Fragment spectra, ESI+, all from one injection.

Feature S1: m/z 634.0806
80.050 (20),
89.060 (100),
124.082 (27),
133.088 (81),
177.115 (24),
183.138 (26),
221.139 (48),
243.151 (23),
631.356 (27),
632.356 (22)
Fragments with one fitting formula: 89.060 C4H9O2+, 80.050 C5H6N+. tR 4.6 min.

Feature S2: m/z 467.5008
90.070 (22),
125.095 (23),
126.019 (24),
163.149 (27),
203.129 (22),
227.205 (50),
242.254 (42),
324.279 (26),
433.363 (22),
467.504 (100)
Fragments with one fitting formula: 126.019 C5H4NO3+. tR 8.4 min.

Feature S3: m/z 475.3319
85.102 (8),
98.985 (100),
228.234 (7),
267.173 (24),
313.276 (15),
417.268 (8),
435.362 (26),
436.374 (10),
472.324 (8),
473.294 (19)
Fragments with one fitting formula: 85.102 C6H13+. tR 9.7 min.

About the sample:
Sample origin: Homo sapiens
Acquired on: maXis
Study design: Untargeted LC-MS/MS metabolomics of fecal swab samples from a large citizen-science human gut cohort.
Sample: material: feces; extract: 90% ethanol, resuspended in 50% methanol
Project: AmericanGut3K dataset
Repository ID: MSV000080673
